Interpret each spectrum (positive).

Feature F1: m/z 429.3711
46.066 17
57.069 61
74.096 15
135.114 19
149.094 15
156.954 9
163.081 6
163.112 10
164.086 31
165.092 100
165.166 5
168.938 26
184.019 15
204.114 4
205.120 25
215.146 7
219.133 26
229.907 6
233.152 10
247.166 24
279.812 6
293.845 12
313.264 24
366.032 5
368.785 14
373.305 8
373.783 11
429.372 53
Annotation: Ion formula probably C29H49O2+. Some main peaks are unassigned, so the spectrum may be mixed.

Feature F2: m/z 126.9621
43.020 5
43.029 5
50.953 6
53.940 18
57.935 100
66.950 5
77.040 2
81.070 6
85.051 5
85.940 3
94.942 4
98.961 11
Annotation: Reads as inorganic or metal-containing ion. Confidence 0.80.

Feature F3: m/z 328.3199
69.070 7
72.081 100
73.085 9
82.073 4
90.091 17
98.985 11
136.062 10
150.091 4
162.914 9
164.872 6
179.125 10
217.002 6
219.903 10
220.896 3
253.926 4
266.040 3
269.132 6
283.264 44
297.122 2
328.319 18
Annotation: Ion formula probably C20H42NO2+. The call may need more than this one scan. Confidence 0.56.
Structure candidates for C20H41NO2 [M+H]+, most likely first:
1-(dimethylamino)ethyl hexadecanoate, CCCCCCCCCCCCCCCC(=O)OC(C)N(C)C, p=0.10
2-(dimethylamino)ethyl hexadecanoate, CCCCCCCCCCCCCCCC(=O)OCCN(C)C, p=0.08
something else, p=0.82

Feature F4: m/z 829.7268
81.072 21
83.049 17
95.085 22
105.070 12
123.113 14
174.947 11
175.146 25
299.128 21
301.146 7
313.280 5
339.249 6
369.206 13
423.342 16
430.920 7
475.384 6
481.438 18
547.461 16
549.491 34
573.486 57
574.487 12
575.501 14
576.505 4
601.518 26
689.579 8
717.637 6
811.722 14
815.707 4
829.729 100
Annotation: Ion formula probably C53H97O6+.

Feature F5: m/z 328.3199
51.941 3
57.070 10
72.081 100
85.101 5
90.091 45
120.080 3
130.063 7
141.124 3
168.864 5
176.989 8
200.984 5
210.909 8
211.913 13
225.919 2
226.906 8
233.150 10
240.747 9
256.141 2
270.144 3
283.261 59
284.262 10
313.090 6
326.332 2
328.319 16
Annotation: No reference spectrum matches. Tentative formulas, best first: C20H42NO2+ (47% of fragment height). Top candidate: [M+H]+ of C20H41NO2. Neutral losses: C2H7N to 283.261. Small ions: 90.091 C4H12NO+, 72.081 C4H10N+, 57.070 C4H9+.

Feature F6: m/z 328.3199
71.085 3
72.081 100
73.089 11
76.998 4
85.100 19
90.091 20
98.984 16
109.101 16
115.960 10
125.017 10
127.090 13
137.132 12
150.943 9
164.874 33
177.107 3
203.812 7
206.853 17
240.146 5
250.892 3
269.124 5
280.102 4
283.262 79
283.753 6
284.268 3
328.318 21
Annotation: Ion formula probably C20H42NO2+. The call may need more than this one scan. Confidence 0.55.
Structure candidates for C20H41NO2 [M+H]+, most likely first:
1-(dimethylamino)ethyl hexadecanoate, CCCCCCCCCCCCCCCC(=O)OC(C)N(C)C, p=0.08
2-(dimethylamino)ethyl hexadecanoate, CCCCCCCCCCCCCCCC(=O)OCCN(C)C, p=0.06
something else, p=0.86

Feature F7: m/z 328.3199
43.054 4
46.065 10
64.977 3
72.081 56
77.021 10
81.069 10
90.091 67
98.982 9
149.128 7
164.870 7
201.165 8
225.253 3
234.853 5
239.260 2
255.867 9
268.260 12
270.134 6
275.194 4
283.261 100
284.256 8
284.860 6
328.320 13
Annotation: Ion formula probably C20H42NO2+. This scan alone may not settle the call. Confidence 0.90.

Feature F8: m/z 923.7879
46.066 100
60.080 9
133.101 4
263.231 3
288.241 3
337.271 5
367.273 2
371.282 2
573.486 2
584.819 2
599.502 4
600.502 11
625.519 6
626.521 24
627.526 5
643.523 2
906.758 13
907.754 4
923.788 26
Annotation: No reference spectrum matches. No confident formula. Neutral losses: NH3 to 906.758. Small ions: 60.080 C3H10N+, 46.066 C2H8N+.

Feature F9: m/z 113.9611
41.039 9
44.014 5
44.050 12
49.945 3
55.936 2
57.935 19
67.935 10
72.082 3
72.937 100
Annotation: Reads as inorganic or metal-containing ion. Confidence 0.80.

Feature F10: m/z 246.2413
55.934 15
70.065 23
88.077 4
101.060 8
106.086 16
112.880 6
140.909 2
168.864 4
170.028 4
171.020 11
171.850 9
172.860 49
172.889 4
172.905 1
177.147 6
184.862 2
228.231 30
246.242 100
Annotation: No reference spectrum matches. No confident formula. Neutral losses: H2O to 228.231. Small ions: 106.086 C4H12NO2+.

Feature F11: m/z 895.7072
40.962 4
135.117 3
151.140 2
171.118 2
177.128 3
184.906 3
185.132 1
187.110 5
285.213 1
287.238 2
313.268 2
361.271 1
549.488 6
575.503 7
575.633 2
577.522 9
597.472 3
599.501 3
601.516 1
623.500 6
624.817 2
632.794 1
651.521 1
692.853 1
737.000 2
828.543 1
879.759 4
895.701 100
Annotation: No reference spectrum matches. No confident formula. Small ions: 171.118 C13H15+, 135.117 C10H15+.

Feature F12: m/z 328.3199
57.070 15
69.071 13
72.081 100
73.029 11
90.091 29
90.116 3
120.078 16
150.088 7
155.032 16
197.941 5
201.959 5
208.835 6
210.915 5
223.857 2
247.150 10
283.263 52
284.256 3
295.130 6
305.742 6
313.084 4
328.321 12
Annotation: Ion formula probably C20H42NO2+. The call may need more than this one scan. Confidence 0.54.
Structure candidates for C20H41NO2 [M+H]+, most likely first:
1-(dimethylamino)ethyl hexadecanoate, CCCCCCCCCCCCCCCC(=O)OC(C)N(C)C, p=0.08
2-(dimethylamino)ethyl hexadecanoate, CCCCCCCCCCCCCCCC(=O)OCCN(C)C, p=0.06
something else, p=0.86

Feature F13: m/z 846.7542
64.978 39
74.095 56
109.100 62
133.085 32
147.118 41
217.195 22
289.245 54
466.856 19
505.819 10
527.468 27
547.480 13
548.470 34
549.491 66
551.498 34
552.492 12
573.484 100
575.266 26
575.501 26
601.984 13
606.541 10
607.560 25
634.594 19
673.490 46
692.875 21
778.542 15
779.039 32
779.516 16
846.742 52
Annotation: Ion formula C53H100NO6+; adduct and structure open.

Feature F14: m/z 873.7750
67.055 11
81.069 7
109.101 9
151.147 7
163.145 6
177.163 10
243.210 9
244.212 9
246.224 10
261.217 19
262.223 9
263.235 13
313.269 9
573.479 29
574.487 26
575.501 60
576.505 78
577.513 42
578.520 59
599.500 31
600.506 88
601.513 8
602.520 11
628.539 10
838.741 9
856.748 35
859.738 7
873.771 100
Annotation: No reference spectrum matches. No confident formula. Neutral losses: NH3 to 856.748. Small ions: 109.101 C8H13+, 81.069 C6H9+, 67.055 C5H7+.

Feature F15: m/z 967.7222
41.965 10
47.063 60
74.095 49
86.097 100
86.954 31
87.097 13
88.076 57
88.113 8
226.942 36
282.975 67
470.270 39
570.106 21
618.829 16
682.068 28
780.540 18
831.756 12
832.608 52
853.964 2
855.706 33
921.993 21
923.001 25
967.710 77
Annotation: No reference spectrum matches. No confident formula. Small ions: 88.113 C5H14N+, 88.076 C4H10NO+, 86.097 C5H12N+. Possible markers: 86.097 (leucine or isoleucine immonium).

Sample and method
Organism: Homo sapiens
Mass spectrometer: 6545 Q-TOF LC/MS
Project: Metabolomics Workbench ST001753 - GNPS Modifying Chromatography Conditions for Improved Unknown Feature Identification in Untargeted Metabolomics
Keywords: GNPS
